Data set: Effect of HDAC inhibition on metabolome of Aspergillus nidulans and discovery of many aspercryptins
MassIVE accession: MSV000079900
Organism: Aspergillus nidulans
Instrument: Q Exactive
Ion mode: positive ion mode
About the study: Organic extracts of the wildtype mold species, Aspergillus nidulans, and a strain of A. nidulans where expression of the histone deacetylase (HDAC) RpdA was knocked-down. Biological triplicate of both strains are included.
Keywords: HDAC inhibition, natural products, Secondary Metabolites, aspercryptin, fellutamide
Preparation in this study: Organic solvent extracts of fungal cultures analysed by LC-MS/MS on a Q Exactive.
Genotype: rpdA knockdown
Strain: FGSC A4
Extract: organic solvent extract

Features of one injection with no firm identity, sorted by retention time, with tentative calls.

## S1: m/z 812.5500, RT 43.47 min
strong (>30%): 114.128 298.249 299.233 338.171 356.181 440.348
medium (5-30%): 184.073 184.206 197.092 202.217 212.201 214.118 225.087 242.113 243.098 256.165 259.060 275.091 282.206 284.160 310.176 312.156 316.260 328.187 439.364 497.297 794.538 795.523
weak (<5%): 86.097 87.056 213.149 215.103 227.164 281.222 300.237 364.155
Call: Precursor loses NH3 to 795.523. Fragments with one fitting formula: 114.128 C7H16N+.

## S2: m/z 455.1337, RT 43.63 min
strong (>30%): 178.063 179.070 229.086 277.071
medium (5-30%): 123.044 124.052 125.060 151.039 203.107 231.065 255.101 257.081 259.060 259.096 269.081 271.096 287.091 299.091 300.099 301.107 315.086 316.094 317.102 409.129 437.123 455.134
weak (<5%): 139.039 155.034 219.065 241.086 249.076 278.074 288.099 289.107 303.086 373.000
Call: Likely formula C24H22O9 ([M+H]+, ion C24H23O9+). Estimated probability 0.87.
Peak formulas, by exact mass: 123.044 = C7H7O2+ | 124.052 = C7H8O2+• | 125.060 = C7H9O2+ | 151.039 = C8H7O3+ | 178.063 = C10H10O3+• | 179.070 = C10H11O3+ | 203.107 = C13H15O2+ | 219.065 = C12H11O4+ | 229.086 = C14H13O3+ | 231.065 = C13H11O4+ | 255.101 = C16H15O3+ | 257.081 = C15H13O4+ | 259.060 = C14H11O5+ | 259.096 = C15H15O4+ | 269.081 = C16H13O4+ | 271.096 = C16H15O4+ | 277.071 = C14H13O6+ | 287.091 = C16H15O5+ | 289.107 = C16H17O5+ | 299.091 = C17H15O5+ | 301.107 = C17H17O5+ | 315.086 = C17H15O6+ | 316.094 = C17H16O6+• | 317.102 = C17H17O6+ | 409.129 = C23H21O7+ (loss of CH2O2) | 437.123 = C24H21O8+ (loss of H2O) | 455.134 = C24H23O9+ precursor

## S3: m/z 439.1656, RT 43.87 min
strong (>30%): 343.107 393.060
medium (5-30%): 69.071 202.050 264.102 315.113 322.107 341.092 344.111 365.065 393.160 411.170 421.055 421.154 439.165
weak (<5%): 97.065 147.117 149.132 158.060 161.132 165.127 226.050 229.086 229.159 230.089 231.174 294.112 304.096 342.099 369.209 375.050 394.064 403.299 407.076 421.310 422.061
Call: Tentative composition C27H23N2O4+. Estimated probability 0.58.
Peak formulas, by exact mass: 69.071 = C5H9+ | 97.065 = C6H9O+ | 202.050 = C11H8NO3+ | 226.050 = C13H8NO3+ | 264.102 = C17H14NO2+ | 315.113 = C20H15N2O2+ | 322.107 = C19H16NO4+ | 341.092 = C21H13N2O3+ (loss of C6H10O) | 343.107 = C21H15N2O3+ (loss of C6H8O) | 393.160 = C26H21N2O2+ (loss of CH2O2) | 411.170 = C26H23N2O3+ (loss of CO) | 421.154 = C27H21N2O3+ (loss of H2O) | 439.165 = C27H23N2O4+ precursor
Candidates for C27H22N2O4 [M+H]+, with the chance of each: Quinone C1-1, C=CC(C)(C)c1[nH]c2ccccc2c1C1=C(O)C(=O)C(c2c[nH]c3ccccc23)=C(O)C1=O: 0.38 | Semicochliodinol A, CC(C)=CCc1ccc2[nH]cc(C3=C(O)C(=O)C(c4c[nH]c5ccccc45)=C(O)C3=O)c2c1: 0.06 | something else: 0.56

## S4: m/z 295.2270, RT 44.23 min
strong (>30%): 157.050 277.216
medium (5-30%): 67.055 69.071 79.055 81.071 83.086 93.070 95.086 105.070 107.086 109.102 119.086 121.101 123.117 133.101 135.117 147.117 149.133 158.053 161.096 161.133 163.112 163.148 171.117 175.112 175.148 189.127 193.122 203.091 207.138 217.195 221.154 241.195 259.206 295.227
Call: The ion is C18H31O3+. Estimated probability 1.00.
Peak formulas, by exact mass: 67.055 = C5H7+ | 69.071 = C5H9+ | 79.055 = C6H7+ | 81.071 = C6H9+ | 83.086 = C6H11+ | 93.070 = C7H9+ | 95.086 = C7H11+ | 105.070 = C8H9+ | 107.086 = C8H11+ | 109.102 = C8H13+ | 119.086 = C9H11+ | 121.101 = C9H13+ | 123.117 = C9H15+ | 133.101 = C10H13+ | 135.117 = C10H15+ | 147.117 = C11H15+ | 149.133 = C11H17+ | 161.096 = C11H13O+ | 161.133 = C12H17+ | 163.112 = C11H15O+ | 163.148 = C12H19+ | 175.148 = C13H19+ | 193.122 = C12H17O2+ | 207.138 = C13H19O2+ (loss of C5H12O) | 217.195 = C16H25+ (loss of C2H6O3) | 221.154 = C14H21O2+ (loss of C4H10O) | 241.195 = C18H25+ (loss of 3 H2O) | 259.206 = C18H27O+ (loss of 2 H2O) | 277.216 = C18H29O2+ (loss of H2O) | 295.227 = C18H31O3+ precursor

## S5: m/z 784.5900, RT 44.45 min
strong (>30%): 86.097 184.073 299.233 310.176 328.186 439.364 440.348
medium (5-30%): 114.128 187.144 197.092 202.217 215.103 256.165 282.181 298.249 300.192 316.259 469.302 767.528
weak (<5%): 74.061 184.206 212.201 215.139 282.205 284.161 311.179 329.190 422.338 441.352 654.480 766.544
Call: Fragments with one fitting formula: 114.128 C7H16N+, 86.097 C5H12N+.

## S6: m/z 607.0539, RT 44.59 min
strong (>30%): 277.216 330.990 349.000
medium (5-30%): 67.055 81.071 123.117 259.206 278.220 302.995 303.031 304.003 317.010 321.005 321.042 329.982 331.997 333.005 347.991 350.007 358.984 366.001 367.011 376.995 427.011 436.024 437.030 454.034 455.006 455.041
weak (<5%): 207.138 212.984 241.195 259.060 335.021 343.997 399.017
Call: Fragments with one fitting formula: 123.117 C9H15+, 81.071 C6H9+, 67.055 C5H7+.

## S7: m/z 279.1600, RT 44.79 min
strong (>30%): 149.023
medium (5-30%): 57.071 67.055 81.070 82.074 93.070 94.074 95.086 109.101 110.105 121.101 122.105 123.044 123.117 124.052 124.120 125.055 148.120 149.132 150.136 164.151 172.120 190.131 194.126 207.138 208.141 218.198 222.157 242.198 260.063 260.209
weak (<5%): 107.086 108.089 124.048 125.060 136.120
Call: Likely formula C16H22O4 ([M+H]+, ion C16H23O4+). Class: Benzene and substituted derivatives. This scan alone may not settle the call. Estimated probability 0.91.
Peak formulas, by exact mass: 57.071 = C4H9+ | 67.055 = C5H7+ | 81.070 = C6H9+ | 93.070 = C7H9+ | 95.086 = C7H11+ | 107.086 = C8H11+ | 109.101 = C8H13+ | 121.101 = C9H13+ | 123.044 = C7H7O2+ | 123.117 = C9H15+ | 125.060 = C7H9O2+ | 149.023 = C8H5O3+ | 149.132 = C11H17+ | 207.138 = C13H19O2+ (loss of C3H4O2)

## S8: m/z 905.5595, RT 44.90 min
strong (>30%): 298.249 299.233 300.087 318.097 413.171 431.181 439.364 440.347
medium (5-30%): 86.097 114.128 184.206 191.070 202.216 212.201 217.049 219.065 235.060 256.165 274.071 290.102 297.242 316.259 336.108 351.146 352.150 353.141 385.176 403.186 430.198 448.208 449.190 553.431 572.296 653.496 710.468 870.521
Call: Fragments with one fitting formula: 114.128 C7H16N+, 86.097 C5H12N+.

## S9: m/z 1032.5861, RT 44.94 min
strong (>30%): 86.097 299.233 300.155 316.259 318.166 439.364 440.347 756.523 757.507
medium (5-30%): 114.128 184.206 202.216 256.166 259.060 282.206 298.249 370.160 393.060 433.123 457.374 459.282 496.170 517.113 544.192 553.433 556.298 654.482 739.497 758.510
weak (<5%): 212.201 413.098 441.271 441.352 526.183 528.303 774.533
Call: Fragments with one fitting formula: 114.128 C7H16N+, 86.097 C5H12N+. Commonly read as 86.097 (leucine or isoleucine immonium), though other structures fit.

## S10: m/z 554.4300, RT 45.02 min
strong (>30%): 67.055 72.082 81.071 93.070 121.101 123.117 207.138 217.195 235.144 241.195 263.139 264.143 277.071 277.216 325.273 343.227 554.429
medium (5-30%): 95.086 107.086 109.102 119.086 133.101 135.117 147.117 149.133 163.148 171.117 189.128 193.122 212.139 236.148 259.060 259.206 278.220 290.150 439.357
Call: Fragments with one fitting formula: 171.117 C13H15+, 163.148 C12H19+, 149.133 C11H17+, 147.117 C11H15+, 135.117 C10H15+, 133.101 C10H13+, 123.117 C9H15+, 121.101 C9H13+, 119.086 C9H11+, 109.102 C8H13+, 107.086 C8H11+, 95.086 C7H11+, 93.070 C7H9+, 81.071 C6H9+, 72.082 C4H10N+, 67.055 C5H7+.

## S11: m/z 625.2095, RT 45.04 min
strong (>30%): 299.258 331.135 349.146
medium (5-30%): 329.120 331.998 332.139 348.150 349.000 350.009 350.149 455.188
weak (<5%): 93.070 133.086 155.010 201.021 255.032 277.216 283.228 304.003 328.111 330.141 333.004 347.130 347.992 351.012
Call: Candidate ion formulas, none certain: C24H37N2O17+ (score 0.18, explains 95%).

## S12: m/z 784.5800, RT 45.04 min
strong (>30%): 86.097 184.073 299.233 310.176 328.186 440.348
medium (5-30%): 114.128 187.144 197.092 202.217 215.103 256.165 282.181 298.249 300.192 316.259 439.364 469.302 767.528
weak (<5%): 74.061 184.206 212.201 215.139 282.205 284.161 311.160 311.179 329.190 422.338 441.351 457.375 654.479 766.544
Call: Fragments with one fitting formula: 114.128 C7H16N+, 86.097 C5H12N+.

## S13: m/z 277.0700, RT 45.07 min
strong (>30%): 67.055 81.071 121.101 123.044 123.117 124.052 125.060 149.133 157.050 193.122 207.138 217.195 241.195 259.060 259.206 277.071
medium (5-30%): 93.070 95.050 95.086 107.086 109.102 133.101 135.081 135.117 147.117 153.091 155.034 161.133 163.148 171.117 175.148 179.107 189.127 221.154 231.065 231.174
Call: Precursor loses H2O to 259.060, CH2O2 to 231.065. Fragments with one fitting formula: 121.101 C9H13+, 109.102 C8H13+, 107.086 C8H11+, 95.086 C7H11+, 95.050 C6H7O+, 93.070 C7H9+, 81.071 C6H9+, 67.055 C5H7+.

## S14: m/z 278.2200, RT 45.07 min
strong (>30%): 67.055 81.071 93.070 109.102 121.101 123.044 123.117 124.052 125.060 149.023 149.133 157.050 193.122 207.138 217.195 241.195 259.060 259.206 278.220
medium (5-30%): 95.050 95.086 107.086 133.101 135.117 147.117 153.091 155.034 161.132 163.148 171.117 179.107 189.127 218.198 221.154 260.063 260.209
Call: Tentative composition C18H29O2+. What was isolated is the M+1 isotope of that ion. Estimated probability 0.83.

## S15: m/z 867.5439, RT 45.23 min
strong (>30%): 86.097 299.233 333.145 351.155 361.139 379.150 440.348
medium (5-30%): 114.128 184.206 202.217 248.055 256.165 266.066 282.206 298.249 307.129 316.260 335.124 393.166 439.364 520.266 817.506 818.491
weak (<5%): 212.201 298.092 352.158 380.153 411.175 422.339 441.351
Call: Fragments with one fitting formula: 114.128 C7H16N+, 86.097 C5H12N+. Commonly read as 86.097 (leucine or isoleucine immonium), though other structures fit.

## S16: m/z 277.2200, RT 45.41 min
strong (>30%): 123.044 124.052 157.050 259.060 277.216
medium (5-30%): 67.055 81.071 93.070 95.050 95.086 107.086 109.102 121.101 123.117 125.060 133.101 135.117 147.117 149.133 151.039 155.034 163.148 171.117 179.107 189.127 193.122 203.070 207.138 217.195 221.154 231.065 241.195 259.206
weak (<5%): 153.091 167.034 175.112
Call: Fragments with one fitting formula: 67.055 C5H7+.
